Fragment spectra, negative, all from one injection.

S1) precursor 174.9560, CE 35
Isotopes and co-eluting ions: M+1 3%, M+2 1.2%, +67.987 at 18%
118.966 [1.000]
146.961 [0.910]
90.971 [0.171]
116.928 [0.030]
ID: Likely calcium adduct ion: CaC3H3O6-. RT 5.4 min.

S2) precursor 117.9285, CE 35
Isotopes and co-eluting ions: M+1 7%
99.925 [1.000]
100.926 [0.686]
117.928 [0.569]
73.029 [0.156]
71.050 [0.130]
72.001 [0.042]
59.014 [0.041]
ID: Likely inorganic or metal-containing ion. RT 5.4 min.

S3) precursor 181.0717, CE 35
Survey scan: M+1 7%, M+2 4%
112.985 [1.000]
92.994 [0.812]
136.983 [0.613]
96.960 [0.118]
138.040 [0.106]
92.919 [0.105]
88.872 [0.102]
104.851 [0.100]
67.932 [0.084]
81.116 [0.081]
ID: Ion formula probably C6H13O6-. Some main peaks are unassigned, so the spectrum may be mixed. RT 5.4 min.

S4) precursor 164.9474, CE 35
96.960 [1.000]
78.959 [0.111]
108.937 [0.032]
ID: Likely inorganic or metal-containing ion. The spectrum may be mixed. RT 5.4 min.

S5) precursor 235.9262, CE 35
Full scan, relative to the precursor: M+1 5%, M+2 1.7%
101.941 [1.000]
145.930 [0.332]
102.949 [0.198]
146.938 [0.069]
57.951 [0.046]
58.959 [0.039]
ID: Likely inorganic or metal-containing ion. RT 5.4 min.

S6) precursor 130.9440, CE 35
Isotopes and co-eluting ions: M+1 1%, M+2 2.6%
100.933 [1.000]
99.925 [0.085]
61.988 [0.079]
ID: Likely inorganic or metal-containing ion. RT 5.4 min.

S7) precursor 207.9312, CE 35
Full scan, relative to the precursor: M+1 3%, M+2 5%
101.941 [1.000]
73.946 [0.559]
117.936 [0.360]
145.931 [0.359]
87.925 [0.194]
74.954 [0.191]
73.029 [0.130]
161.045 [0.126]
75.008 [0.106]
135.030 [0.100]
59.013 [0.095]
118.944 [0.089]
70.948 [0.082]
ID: Likely inorganic or metal-containing ion. RT 5.4 min.

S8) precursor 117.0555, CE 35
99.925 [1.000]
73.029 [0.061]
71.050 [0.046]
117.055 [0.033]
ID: The ion is C5H9O3-. A better scan would help confirm this. Some main peaks are unassigned, so the spectrum may be mixed. The spectrum may be mixed. RT 5.4 min.

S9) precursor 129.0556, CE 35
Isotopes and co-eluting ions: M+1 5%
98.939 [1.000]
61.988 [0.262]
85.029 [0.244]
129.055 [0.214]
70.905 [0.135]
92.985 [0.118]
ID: Ion formula probably C6H9O3-. A better scan would help confirm this. Some main peaks are unassigned, so the spectrum may be mixed. RT 5.4 min.

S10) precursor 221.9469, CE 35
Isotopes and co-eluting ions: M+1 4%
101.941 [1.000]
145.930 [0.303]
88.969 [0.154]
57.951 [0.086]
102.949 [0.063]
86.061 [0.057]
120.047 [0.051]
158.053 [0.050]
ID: Likely inorganic or metal-containing ion. RT 5.4 min.

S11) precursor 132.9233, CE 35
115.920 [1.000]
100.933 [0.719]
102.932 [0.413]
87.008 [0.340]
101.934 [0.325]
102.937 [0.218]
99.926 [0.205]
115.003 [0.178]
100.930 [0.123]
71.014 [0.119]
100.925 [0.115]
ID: Likely inorganic or metal-containing ion. RT 5.4 min.

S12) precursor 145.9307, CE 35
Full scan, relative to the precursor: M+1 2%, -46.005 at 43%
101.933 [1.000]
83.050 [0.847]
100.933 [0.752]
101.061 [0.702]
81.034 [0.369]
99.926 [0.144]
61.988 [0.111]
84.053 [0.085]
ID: Likely inorganic or metal-containing ion. A better scan would help confirm this. RT 5.5 min.

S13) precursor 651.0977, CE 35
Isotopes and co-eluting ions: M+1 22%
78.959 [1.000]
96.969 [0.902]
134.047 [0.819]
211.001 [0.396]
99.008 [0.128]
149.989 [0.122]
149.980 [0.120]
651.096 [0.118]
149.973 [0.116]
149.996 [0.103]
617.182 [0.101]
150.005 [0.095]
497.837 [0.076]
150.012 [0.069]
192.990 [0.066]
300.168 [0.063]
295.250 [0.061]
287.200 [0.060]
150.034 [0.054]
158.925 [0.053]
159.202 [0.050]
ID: Likely formula C19H26N8O14P2 ([M-H]-, ion C19H25N8O14P2-). RT 5.5 min.
Ranked candidates for C19H26N8O14P2 [M-H]-: Nc1ccn(C2OC(COP(=O)(O)OC3C(CO)OC(n4cnc5c(N)ncnc54)C3O)C(OP(=O)(O)O)C2O)c(=O)n1: 0.17; Nc1ccn(C2OC(COP(=O)(O)OC3C(COP(=O)(O)O)OC(n4cnc5c(N)ncnc54)C3O)C(O)C2O)c(=O)n1: 0.06; Nc1ccn(C2OC(CO)C(OP(=O)(O)OCC3OC(n4cnc5c(N)ncnc54)C(O)C3OP(=O)(O)O)C2O)c(=O)n1 (in silico): 0.05; Nc1ccn(C2OC(COP(=O)(O)OC3C(CO)OC(n4cnc5c(N)ncnc54)C3OP(=O)(O)O)C(O)C2O)c(=O)n1: 0.04; other: 0.68

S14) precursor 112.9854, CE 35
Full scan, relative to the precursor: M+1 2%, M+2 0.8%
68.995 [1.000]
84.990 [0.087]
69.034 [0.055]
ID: Neutral losses: CO2 to 68.995. Likely Trifluoroacetic acid, O=C(O)C(F)(F)F (C2HF3O2, [M-H]-). Class: Carboxylic acids and derivatives. RT 5.5 min.
Ranked candidates for C2HF3O2 [M-H]-: Trifluoroacetic acid, O=C(O)C(F)(F)F: 0.81; other: 0.19

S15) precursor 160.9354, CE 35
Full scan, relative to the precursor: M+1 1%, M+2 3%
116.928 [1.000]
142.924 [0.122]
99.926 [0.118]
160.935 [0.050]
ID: Likely inorganic or metal-containing ion. RT 5.5 min.

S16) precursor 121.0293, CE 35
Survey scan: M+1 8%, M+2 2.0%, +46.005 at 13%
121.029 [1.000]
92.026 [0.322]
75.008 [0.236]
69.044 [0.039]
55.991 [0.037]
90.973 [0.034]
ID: [M-H]- of C7H6O2; best candidate, uncertain: 3-Hydroxybenzaldehyde, O=Cc1cccc(O)c1. A better scan would help confirm this. RT 5.5 min.
Ranked candidates for C7H6O2 [M-H]-: 3-Hydroxybenzaldehyde, O=Cc1cccc(O)c1: 0.54; 4-hydroxybenzaldehyde, O=Cc1ccc(O)cc1: 0.24; 3-(hydroxymethylidene)cyclopenta-1,4-diene-1-carbaldehyde, O=CC1=CC(=CO)C=C1: 0.03; other: 0.19

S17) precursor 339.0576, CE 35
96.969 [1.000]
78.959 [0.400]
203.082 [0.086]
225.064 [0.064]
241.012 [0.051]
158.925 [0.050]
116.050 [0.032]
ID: Likely inorganic or metal-containing ion. The spectrum may be mixed. RT 5.5 min.

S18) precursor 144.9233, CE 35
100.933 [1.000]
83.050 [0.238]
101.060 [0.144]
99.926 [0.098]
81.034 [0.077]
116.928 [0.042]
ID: Likely inorganic or metal-containing ion. The spectrum may be mixed. RT 5.5 min.

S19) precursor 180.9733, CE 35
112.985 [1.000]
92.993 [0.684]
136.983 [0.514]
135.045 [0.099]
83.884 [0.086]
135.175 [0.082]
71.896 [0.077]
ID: Likely inorganic or metal-containing ion. The spectrum may be mixed. RT 5.5 min.

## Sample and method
Source: Homo sapiens
Instrument: Thermo Fusion Tribrid Orbitrap
Clinical group: non-IBD control
Treatment: none (non-IBD control)
Material: colon biopsy
Run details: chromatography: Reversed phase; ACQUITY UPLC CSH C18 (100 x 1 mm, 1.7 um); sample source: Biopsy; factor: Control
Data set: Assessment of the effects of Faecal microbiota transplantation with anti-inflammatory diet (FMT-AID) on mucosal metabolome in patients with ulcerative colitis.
